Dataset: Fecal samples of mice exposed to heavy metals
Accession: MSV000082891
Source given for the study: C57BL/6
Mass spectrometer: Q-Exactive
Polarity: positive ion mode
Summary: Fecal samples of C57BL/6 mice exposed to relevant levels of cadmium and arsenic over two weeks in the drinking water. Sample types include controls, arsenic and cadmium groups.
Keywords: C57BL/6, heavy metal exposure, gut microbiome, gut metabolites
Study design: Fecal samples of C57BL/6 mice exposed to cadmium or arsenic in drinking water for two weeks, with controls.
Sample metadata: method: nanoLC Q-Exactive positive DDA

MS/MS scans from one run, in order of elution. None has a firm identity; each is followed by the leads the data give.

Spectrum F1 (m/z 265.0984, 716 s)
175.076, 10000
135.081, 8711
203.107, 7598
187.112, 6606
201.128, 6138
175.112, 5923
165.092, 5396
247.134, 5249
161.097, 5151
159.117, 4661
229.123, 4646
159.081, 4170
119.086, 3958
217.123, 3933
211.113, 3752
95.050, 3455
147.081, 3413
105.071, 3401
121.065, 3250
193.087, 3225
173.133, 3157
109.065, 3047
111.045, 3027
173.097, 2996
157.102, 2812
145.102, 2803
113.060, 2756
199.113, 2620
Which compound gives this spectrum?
Mass differences fit HCl to 229.123. Fragments with one fitting formula: 173.133 C13H17+, 159.117 C12H15+, 157.102 C12H13+, 145.102 C11H13+, 135.081 C9H11O+, 121.065 C8H9O+, 119.086 C9H11+, 113.060 C6H9O2+, 111.045 C6H7O2+, 109.065 C7H9O+, 105.071 C8H9+, 95.050 C6H7O+. Formula: undetermined. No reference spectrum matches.

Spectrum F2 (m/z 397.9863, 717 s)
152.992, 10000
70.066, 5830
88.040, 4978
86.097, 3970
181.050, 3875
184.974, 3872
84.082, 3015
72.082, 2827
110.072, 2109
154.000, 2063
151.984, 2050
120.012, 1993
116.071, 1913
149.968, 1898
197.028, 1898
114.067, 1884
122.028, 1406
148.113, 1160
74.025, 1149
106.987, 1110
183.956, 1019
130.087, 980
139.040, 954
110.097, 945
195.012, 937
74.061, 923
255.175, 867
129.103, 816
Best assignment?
Fragments with one fitting formula: 148.113 C10H14N+, 139.040 C7H7O3+, 130.087 C6H12NO2+, 129.103 C6H13N2O+, 116.071 C5H10NO2+, 114.067 C4H8N3O+, 110.097 C7H12N+, 110.072 C5H8N3+, 88.040 C3H6NO2+, 86.097 C5H12N+, 84.082 C5H10N+, 74.061 C3H8NO+, 74.025 C2H4NO2+, 72.082 C4H10N+, 70.066 C4H8N+. Possible markers: 110.072 (histidine immonium), 86.097 (leucine or isoleucine immonium), 84.082 (lysine or pipecolate immonium). Formula: undetermined. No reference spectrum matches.

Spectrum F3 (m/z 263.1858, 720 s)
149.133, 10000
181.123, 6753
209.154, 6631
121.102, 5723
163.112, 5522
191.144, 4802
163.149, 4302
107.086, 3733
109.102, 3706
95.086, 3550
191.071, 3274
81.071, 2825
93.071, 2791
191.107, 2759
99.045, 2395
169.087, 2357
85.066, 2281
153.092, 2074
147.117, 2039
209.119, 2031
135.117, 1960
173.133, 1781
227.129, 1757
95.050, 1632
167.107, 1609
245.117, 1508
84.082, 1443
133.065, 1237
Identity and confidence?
Mass differences fit 3 H2O to 209.154. Fragments with one fitting formula: 85.066 C5H9O+, 84.082 C5H10N+. Formula: undetermined. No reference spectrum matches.

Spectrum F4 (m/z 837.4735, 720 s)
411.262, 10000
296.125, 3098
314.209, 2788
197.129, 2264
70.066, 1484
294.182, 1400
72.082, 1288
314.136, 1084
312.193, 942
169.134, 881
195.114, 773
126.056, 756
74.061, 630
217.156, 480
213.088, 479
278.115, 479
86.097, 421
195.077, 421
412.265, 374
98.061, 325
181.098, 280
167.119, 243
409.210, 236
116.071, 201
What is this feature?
Ion formula probably C39H65N8O12+.
Assigned peaks: 70.066 C4H8N+; 72.082 C4H10N+; 74.061 C3H8NO+; 86.097 C5H12N+; 126.056 C6H8NO2+; 169.134 C9H17N2O+; 195.077 C9H11N2O3+; 195.114 C10H15N2O2+; 197.129 C10H17N2O2+; 213.088 C9H13N2O4+; 217.156 C10H21N2O3+; 278.115 C13H16N3O4+; 294.182 C15H24N3O3+; 296.125 C13H18N3O5+; 312.193 C15H26N3O4+; 314.136 C13H20N3O6+; 314.209 C15H28N3O4+

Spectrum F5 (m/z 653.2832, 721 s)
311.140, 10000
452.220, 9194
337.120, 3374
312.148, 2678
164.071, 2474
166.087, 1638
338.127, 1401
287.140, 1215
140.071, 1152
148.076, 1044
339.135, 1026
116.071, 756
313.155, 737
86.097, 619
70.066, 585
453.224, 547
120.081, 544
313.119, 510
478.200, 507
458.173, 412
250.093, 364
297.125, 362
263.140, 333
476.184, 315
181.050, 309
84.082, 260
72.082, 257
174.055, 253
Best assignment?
Fragments with one fitting formula: 140.071 C7H10NO2+, 120.081 C8H10N+, 116.071 C5H10NO2+, 86.097 C5H12N+, 70.066 C4H8N+. Formula: undetermined. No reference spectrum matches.

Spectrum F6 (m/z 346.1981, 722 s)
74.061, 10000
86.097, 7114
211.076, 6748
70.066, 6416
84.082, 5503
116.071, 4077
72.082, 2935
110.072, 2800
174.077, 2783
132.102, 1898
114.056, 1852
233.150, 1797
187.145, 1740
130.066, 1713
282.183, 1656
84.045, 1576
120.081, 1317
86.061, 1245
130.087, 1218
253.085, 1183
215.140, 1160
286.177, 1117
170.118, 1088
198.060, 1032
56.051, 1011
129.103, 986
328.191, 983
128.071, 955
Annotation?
C15H28N3O6+; most likely C15H27N3O6 as [M+H]+. No structure assigned.
Assigned peaks: 56.051 C3H6N+; 70.066 C4H8N+; 72.082 C4H10N+; 74.061 C3H8NO+; 84.045 C4H6NO+; 84.082 C5H10N+; 86.061 C4H8NO+; 86.097 C5H12N+; 110.072 C5H8N3+; 114.056 C5H8NO2+; 116.071 C5H10NO2+; 120.081 C8H10N+; 128.071 C6H10NO2+; 129.103 C6H13N2O+; 130.066 C9H8N+; 130.087 C6H12NO2+; 132.102 C6H14NO2+; 170.118 C9H16NO2+; 174.077 C7H12NO4+; 187.145 C9H19N2O2+; 215.140 C10H19N2O3+; 233.150 C10H21N2O4+; 282.183 C14H24N3O3+; 286.177 C13H24N3O4+

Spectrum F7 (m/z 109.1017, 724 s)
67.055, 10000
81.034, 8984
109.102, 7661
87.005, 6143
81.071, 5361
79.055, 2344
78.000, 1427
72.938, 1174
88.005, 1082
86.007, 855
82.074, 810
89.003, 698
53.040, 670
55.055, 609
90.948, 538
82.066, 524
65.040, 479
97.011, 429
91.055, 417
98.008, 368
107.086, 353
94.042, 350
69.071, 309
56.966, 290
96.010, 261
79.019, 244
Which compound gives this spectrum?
Ion formula C8H13+; adduct and structure open.

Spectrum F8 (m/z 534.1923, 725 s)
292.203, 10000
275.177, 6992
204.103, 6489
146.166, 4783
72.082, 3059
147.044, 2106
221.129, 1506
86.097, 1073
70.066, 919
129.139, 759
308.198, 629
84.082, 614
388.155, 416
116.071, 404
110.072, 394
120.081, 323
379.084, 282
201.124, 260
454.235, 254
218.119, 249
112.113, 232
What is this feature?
C25H32N3O8S+; most likely C25H31N3O8S as [M+H]+. No structure assigned.
Ranked candidates for C25H31N3O8S [M+H]+: O=C(C=Cc1ccc(O)cc1)NCCCCNCCCNC(=O)C=Cc1ccc(O)c(OS(=O)(=O)O)c1 (in silico) (0.12); O=C(C=Cc1ccc(O)cc1)NCCCCNCCCNC(=O)C=Cc1ccc(OS(=O)(=O)O)c(O)c1 (in silico) (0.05); something else (0.83)
Assigned peaks: 70.066 C4H8N+; 72.082 C4H10N+; 84.082 C5H10N+; 86.097 C5H12N+; 116.071 C5H10NO2+; 129.139 C7H17N2+; 146.166 C7H20N3+; 147.044 C9H7O2+; 204.103 C12H14NO2+; 221.129 C12H17N2O2+; 275.177 C16H23N2O2+; 292.203 C16H26N3O2+; 308.198 C16H26N3O3+

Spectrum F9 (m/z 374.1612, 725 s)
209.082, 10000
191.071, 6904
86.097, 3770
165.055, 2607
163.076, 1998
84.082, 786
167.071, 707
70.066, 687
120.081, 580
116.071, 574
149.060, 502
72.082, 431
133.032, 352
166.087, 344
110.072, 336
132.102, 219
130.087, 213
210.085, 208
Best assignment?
Ion formula probably C20H24NO6+.
Assigned peaks: 70.066 C4H8N+; 72.082 C4H10N+; 84.082 C5H10N+; 86.097 C5H12N+; 116.071 C5H10NO2+; 120.081 C8H10N+; 149.060 C9H9O2+; 163.076 C10H11O2+; 165.055 C9H9O3+; 167.071 C9H11O3+; 191.071 C11H11O3+; 209.082 C11H13O4+

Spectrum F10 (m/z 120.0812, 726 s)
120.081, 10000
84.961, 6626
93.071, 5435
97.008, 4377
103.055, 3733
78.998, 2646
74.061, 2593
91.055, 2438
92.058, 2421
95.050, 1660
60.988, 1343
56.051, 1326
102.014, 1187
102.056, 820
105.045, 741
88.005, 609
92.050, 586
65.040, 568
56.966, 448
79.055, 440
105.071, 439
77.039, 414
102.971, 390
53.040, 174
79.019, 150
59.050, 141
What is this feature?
Ion formula C8H10N+; adduct and structure open.

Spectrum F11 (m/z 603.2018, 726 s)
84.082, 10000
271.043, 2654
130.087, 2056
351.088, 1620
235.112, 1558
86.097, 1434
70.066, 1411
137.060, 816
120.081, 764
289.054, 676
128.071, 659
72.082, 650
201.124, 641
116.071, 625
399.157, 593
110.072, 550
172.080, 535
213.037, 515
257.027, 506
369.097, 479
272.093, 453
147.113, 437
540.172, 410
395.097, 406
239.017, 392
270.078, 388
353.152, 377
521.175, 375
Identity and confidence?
Fragments with one fitting formula: 130.087 C6H12NO2+, 128.071 C6H10NO2+, 120.081 C8H10N+, 116.071 C5H10NO2+, 110.072 C5H8N3+, 86.097 C5H12N+, 84.082 C5H10N+, 72.082 C4H10N+, 70.066 C4H8N+. Possible markers: 84.082 (lysine or pipecolate immonium). Formula: undetermined. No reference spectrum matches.

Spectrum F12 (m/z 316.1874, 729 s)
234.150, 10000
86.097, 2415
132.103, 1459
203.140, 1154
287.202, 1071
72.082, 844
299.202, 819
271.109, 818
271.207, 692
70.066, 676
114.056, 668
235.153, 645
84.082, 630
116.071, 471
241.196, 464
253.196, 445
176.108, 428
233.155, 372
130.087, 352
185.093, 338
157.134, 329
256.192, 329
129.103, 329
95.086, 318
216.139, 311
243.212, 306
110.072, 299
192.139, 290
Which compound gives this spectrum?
Ion formula C14H26N3O5+; adduct and structure open. This ion alone may not settle the call.

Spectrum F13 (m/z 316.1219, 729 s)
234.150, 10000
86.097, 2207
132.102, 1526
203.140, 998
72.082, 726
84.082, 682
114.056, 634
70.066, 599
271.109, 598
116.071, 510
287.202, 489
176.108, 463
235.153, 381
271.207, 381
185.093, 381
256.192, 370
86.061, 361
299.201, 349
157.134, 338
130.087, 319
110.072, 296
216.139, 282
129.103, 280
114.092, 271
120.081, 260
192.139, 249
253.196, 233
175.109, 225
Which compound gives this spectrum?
Candidate ion formulas, none certain: C14H22NO5S+ 0.78. If right, neutral C14H21NO5S, [M+H]+. Assuming C14H22NO5S+: fragments: 234.150 C14H20NO2+, 176.108 C11H14NO+, 132.102 C6H14NO2+, 116.071 C5H10NO2+, 114.056 C5H8NO2+, 86.097 C5H12N+, 84.082 C5H10N+, 72.082 C4H10N+, 70.066 C4H8N+. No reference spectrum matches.

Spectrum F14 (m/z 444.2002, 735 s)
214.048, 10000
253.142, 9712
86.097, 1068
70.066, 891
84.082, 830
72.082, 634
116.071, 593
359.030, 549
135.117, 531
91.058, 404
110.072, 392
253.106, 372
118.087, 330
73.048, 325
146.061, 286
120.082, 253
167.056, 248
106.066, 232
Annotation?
Fragments with one fitting formula: 135.117 C10H15+, 116.071 C5H10NO2+, 86.097 C5H12N+, 84.082 C5H10N+, 72.082 C4H10N+, 70.066 C4H8N+. Candidate ion formulas, none certain: C22H31NNaO7+ 0.19. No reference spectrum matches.

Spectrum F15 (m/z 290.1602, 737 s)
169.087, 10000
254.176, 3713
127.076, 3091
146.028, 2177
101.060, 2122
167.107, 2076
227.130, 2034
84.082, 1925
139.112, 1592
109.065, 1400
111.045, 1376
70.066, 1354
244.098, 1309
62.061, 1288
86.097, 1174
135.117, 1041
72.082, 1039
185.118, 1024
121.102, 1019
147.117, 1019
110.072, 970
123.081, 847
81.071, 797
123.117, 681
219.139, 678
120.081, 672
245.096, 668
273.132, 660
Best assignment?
Fragments with one fitting formula: 139.112 C9H15O+, 127.076 C7H11O2+, 123.117 C9H15+, 123.081 C8H11O+, 121.102 C9H13+, 111.045 C6H7O2+, 110.072 C5H8N3+, 109.065 C7H9O+, 101.060 C5H9O2+, 86.097 C5H12N+, 84.082 C5H10N+, 81.071 C6H9+, 72.082 C4H10N+, 70.066 C4H8N+, 62.061 C2H8NO+. Possible markers: 84.082 (lysine or pipecolate immonium). Formula: undetermined. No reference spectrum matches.
